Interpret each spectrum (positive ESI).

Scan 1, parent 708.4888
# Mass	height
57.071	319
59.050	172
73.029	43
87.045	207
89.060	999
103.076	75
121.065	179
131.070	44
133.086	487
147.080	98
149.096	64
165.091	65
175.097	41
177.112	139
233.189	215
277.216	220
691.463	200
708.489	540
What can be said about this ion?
[M+NH4]+ of C36H66O12; best candidate, uncertain: Octoxynol-11, CC(C)(C)CC(C)(C)c1ccc(OCCOCCOCCOCCOCCOCCOCCOCCOCCOCCOCCO)cc1. Likely class: Benzene and substituted derivatives. RT 2.7 min.
Chance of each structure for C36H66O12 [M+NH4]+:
Octoxynol-11, CC(C)(C)CC(C)(C)c1ccc(OCCOCCOCCOCCOCCOCCOCCOCCOCCOCCOCCO)cc1: 0.63
CCCCCCCCc1ccc(OCCOCCOCCOCCOCCOCCOCCOCCOCCOCCOCCO)cc1: 0.03
not listed: 0.34
Assigned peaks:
m/z 57.071 C4H9+
m/z 59.050 C3H7O+
m/z 73.029 C3H5O2+
m/z 87.045 C4H7O2+
m/z 89.060 C4H9O2+
m/z 103.076 C5H11O2+
m/z 121.065 C8H9O+
m/z 131.070 C6H11O3+
m/z 133.086 C6H13O3+
m/z 147.080 C10H11O+
m/z 149.096 C10H13O+
m/z 165.091 C10H13O2+
m/z 175.097 C8H15O4+
m/z 177.112 C8H17O4+
m/z 691.463 C36H67O12+ (loss of NH3)
m/z 708.489 C36H70NO12+ precursor

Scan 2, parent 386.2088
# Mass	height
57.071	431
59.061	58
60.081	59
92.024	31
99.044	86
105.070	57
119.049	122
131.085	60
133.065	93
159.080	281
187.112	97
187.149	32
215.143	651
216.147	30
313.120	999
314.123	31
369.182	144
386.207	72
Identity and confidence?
Fragments with one fitting formula: 131.085 C10H11+, 119.049 C8H7O+, 105.070 C8H9+, 99.044 C5H7O2+, 60.081 C3H10N+. No formula scored well. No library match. RT 2.7 min.

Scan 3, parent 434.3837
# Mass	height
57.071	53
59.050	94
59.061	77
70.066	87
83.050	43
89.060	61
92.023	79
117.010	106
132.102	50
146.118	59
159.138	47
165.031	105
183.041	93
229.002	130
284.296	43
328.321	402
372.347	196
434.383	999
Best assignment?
Ion formula probably C24H52NO5+. This ion alone may not settle the call. RT 2.8 min.

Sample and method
Organism: Homo sapiens
Acquired on: Q-Exactive MS
Study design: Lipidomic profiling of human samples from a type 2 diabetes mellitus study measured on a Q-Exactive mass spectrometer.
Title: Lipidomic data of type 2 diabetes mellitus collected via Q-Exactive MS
Tags: metabolomics
